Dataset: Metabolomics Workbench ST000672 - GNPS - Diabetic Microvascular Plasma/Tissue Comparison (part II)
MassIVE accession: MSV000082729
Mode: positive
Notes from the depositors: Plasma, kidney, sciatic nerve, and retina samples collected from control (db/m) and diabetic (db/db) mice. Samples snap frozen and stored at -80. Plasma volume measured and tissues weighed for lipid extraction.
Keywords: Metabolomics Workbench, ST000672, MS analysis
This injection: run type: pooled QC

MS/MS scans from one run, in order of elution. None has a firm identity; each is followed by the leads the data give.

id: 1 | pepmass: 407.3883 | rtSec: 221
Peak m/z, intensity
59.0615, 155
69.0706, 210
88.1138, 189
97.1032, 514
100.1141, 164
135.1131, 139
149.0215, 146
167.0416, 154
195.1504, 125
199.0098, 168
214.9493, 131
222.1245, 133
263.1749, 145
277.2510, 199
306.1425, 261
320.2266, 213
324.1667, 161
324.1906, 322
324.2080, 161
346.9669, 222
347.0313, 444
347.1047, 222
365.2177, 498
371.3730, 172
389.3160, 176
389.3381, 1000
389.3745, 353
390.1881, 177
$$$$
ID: Low-mass fragments fit 135.1131 C5H15N2O2+, 69.0706 C5H9+.

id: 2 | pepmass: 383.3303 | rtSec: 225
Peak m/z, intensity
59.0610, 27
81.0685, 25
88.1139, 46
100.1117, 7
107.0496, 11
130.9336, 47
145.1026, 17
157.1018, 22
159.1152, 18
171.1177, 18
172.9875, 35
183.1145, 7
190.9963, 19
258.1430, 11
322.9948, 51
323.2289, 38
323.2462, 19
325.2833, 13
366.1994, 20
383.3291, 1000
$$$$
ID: Low-mass fragments fit 171.1177 C13H15+, 157.1018 C12H13+, 107.0496 C7H7O+, 100.1117 C6H14N+, 59.0610 C2H7N2+.

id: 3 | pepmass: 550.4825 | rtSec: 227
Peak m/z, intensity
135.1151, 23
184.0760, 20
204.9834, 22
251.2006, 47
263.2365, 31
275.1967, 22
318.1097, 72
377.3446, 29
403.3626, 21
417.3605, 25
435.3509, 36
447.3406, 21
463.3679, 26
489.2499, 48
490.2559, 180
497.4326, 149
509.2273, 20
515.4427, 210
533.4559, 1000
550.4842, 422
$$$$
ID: Neutral losses: NH3 to 533.4559. Formula candidates: C34H64NO4+ (40% of fragment height). Top candidate: [M+NH4]+ of C34H60O4. If C34H64NO4+: peaks explained: 533.4559 C34H61O4+, 251.2006 C16H27O2+.

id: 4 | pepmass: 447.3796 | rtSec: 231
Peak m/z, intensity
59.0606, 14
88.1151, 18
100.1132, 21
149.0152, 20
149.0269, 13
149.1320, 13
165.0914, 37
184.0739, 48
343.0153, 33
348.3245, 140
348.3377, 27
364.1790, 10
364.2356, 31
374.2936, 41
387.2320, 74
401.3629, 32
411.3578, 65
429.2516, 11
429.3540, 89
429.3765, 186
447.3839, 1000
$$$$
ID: Low-mass fragments fit 149.1320 C11H17+, 59.0606 C2H7N2+.

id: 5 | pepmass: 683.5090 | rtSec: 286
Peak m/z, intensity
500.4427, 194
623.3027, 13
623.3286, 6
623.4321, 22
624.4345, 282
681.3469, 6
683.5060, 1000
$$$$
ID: Formula candidates: C36H73N2NaO6P+ (82% of fragment height).

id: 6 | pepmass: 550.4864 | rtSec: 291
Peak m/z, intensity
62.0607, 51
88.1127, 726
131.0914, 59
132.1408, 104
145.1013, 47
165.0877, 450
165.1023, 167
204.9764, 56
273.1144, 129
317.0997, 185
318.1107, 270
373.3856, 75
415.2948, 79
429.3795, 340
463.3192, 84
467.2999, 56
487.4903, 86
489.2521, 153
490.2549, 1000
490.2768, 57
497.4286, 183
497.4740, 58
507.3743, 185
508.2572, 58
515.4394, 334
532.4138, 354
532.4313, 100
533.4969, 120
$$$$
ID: Low-mass fragments fit 88.1127 C5H14N+, 62.0607 C2H8NO+.

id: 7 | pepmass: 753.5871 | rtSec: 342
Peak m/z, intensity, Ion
146.9815, 103, 
184.0729, 934, C5H15NO4P+
548.4757, 185, 
569.4514, 111, 
570.4528, 699, 
693.4491, 88, 
694.4474, 1000, 
725.5645, 62, 
726.5648, 53, 
$$$$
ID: Ion formula probably C43H82N2O6P+. (p = 0.82)

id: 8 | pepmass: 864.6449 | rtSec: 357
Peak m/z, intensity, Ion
184.0736, 114, C5H15NO4P+
806.5683, 1000, C46H81NO8P+ (C4H10 lost)
$$$$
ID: Ion formula probably C50H91NO8P+. (p = 0.62)

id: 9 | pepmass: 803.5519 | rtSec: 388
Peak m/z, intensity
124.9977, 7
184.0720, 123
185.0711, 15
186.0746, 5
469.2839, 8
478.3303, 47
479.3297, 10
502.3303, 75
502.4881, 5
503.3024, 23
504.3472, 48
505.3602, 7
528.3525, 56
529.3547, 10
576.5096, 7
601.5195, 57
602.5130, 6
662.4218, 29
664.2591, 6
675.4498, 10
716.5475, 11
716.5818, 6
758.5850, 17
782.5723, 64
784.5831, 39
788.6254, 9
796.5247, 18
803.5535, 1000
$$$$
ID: Ion formula probably C42H80N2O10P+.

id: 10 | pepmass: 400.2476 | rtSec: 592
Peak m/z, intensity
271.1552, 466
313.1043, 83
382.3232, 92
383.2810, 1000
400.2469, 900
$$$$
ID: Ion formula probably C24H34NO4+.

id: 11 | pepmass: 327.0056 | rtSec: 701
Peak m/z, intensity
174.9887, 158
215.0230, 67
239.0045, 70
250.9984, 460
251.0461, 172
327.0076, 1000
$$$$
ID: Formula candidates: C12H8FN2O6S+ (100% of fragment height).

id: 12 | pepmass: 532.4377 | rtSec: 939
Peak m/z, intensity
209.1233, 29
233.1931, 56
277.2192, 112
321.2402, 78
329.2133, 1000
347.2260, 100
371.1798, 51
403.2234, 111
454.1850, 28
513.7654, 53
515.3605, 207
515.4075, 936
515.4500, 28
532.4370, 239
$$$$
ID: Formula candidates: C33H58NO4+ (17% of fragment height).

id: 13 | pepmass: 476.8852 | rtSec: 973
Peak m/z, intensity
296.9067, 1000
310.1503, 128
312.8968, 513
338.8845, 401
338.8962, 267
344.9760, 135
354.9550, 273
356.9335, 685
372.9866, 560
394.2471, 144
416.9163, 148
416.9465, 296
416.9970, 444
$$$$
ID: Likely inorganic or metal-containing ion. (p = 0.65)
